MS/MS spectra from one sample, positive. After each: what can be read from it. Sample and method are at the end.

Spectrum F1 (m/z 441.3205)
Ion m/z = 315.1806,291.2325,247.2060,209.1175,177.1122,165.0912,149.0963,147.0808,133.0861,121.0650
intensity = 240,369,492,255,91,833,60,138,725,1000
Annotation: [M+H]+ of C25H44O6; a weak lead is CCCCCCCCCc1ccc(OCCOCCOCCOCCOCCO)cc1 or something close to it. Likely class: Phenol ethers. (p = 0.52). Elutes at 1019 s.
Peak formulas, by exact mass: 121.0650 C8H9O+ | 147.0808 C10H11O+ | 149.0963 C10H13O+ | 165.0912 C10H13O2+ | 209.1175 C12H17O3+ | 247.2060 C17H27O+ | 291.2325 C19H31O2+ | 315.1806 C16H27O6+
Ranked candidates for C25H44O6 [M+H]+: CCCCCCCCCc1ccc(OCCOCCOCCOCCOCCO)cc1: 21% | CCCCCCC(C)(C)c1ccc(OCCOCCOCCOCCOCCO)cc1: 9% | CCC(C)CCC(CC)c1ccc(OCCOCCOCCOCCOCCO)cc1: 4% | other: 66%

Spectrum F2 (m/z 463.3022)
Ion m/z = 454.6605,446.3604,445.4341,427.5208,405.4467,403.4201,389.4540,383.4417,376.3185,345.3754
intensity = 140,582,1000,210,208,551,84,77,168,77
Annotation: The ion is C25H44NaO6+. Another ion of the same compound would help confirm this. Elutes at 1019 s.

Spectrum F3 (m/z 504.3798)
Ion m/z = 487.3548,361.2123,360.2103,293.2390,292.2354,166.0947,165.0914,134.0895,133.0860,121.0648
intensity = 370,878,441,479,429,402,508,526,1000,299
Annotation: Losses from the precursor: NH3 to 487.3548. By mass alone: 133.0860 C6H13O3+, 121.0648 C8H9O+. Elutes at 1026 s.

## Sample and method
Sample origin: Homo sapiens
MS platform: LTQ Orbitrap Velos
Study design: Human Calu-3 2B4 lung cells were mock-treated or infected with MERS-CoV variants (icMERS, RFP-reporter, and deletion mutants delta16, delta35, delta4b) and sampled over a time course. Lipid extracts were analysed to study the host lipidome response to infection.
Run details: method: lipidomics, positive mode; treatment: MERS-CoV delta4b mutant infection; time: 0 hours; material: Calu-3 2B4 cells
Project: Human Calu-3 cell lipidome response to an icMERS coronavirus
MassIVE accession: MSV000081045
